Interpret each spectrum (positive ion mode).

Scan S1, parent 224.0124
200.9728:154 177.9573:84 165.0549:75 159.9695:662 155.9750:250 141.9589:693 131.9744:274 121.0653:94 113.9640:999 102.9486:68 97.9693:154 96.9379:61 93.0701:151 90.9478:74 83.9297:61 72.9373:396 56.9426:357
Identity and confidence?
Reads as inorganic or metal-containing ion. Estimated probability 0.80. Retention time: 9.6 min.

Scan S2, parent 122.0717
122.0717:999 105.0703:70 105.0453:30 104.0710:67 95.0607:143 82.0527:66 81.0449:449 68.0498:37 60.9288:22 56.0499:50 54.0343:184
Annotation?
Composition C6H8N3+; not identified further. A better scan would help confirm this. Estimated probability 0.97. Retention time: 9.6 min.
Annotated peaks: 122.0717: C6H8N3+ precursor; 105.0453: C6H5N2+ (NH3 lost); 95.0607: C5H7N2+ (HCN lost); 81.0449: C4H5N2+ (C2H3N lost); 68.0498: C4H6N+ (C2H2N2 lost); 56.0499: C3H6N+ (C3H2N2 lost); 54.0343: C3H4N+ (C3H4N2 lost)

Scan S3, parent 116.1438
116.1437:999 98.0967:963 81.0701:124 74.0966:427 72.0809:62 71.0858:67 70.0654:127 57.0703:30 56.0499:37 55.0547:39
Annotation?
Ion C7H18N+, likely [M+H]+ of C7H17N; structure open. Retention time: 9.6 min.

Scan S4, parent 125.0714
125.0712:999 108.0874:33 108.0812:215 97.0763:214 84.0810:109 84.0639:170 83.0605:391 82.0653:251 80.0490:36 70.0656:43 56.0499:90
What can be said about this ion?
Ion C6H9N2O+, likely [M+H]+ of C6H8N2O; structure open. Estimated probability 0.75. Retention time: 9.6 min.
Annotated peaks: 125.0712: C6H9N2O+ precursor; 97.0763: C5H9N2+ (CO lost); 83.0605: C4H7N2+ (C2H2O lost); 82.0653: C5H8N+ (HNCO lost); 80.0490: C5H6N+ (CH3NO lost); 70.0656: C4H8N+ (C2HNO lost); 56.0499: C3H6N+ (C3H3NO lost)

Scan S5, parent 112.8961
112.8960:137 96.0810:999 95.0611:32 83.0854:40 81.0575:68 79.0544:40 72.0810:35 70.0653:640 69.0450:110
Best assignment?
Unassigned. Retention time: 9.6 min.

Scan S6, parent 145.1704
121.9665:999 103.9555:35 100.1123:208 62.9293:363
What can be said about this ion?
Ion C8H21N2+, likely [M+H]+ of C8H20N2; structure open. Some main peaks are unassigned, so the spectrum may be mixed. Retention time: 9.7 min.

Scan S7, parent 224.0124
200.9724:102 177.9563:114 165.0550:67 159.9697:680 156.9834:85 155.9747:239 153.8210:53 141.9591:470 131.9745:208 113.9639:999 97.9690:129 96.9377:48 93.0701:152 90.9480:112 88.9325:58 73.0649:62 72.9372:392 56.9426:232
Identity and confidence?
Reads as inorganic or metal-containing ion. Estimated probability 0.80. Retention time: 9.7 min.

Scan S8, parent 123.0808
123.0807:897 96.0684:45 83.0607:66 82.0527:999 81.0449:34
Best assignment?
Tentative composition C8H11O+. A better scan would help confirm this. Retention time: 9.7 min.

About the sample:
Organism or sample type: Mus musculus
Acquired on: Q Exactive
Study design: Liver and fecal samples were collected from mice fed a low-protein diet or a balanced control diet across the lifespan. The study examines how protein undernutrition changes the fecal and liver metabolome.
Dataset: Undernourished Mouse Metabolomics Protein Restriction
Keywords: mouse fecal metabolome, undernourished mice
